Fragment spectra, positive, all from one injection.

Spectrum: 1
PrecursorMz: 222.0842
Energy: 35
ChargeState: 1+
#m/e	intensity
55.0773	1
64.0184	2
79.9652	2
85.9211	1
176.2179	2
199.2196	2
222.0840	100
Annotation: The ion is C8H13N3NaO3+. Another ion of the same compound would help confirm this. Retention 4.4 min.

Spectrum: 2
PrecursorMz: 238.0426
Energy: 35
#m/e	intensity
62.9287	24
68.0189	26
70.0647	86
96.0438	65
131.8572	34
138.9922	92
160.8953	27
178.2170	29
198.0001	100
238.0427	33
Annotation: No confident match or formula. The spectrum may be mixed. Retention 4.4 min.

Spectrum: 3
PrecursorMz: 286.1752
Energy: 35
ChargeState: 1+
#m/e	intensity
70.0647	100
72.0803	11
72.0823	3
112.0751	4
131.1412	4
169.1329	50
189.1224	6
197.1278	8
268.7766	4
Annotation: Main product ions: 169.1329 C9H17N2O+, 72.0803 C4H10N+, 70.0647 C4H8N+. [M+H]+ of C13H23N3O4; a weak lead is Pro-Val-Ala, CC(NC(=O)C(NC(=O)C1CCCN1)C(C)C)C(=O)O or something close to it. Likely class: Carboxylic acids and derivatives. Retention 4.5 min.
Possible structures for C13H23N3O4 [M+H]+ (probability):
- Pro-Val-Ala, CC(NC(=O)C(NC(=O)C1CCCN1)C(C)C)C(=O)O 0.69
- other 0.31

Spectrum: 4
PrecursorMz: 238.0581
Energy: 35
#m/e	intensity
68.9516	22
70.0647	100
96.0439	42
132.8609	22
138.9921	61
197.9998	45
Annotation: The ion is C8H13KN3O3+. Another ion of the same compound would help confirm this. The spectrum may be mixed. Retention 4.5 min.

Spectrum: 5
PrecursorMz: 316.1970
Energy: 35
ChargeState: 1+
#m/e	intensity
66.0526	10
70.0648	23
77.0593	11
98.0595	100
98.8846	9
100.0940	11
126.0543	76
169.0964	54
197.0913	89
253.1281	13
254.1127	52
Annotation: No confident match or formula. Retention 4.5 min.

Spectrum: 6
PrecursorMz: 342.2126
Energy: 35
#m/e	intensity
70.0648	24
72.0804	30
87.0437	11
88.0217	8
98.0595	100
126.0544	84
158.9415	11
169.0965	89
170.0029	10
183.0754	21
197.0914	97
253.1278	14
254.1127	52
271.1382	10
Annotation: No annotation. Retention 4.5 min.

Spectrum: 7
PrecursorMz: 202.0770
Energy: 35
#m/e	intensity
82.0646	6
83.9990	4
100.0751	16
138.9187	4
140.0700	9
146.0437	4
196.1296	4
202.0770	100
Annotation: Unassigned. Retention 4.5 min.

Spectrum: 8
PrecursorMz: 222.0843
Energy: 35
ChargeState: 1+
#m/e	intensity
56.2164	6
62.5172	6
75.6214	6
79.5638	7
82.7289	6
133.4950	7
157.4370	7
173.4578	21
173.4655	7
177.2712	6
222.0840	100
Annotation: The ion is C8H13N3NaO3+. Another ion of the same compound would help confirm this. Retention 4.5 min.

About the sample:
Organism: Homo sapiens
MS platform: Obitrap ID-X Tribrid
Study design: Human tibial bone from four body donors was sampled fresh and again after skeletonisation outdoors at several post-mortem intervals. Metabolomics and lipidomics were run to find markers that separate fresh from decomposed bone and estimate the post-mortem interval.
Decomposition stage: Skeletonised
Method: HILIC, positive ESI, metabolomics
Material: tibial bone
Time: 790 days post-mortem
Clinical group: deceased body donor
Data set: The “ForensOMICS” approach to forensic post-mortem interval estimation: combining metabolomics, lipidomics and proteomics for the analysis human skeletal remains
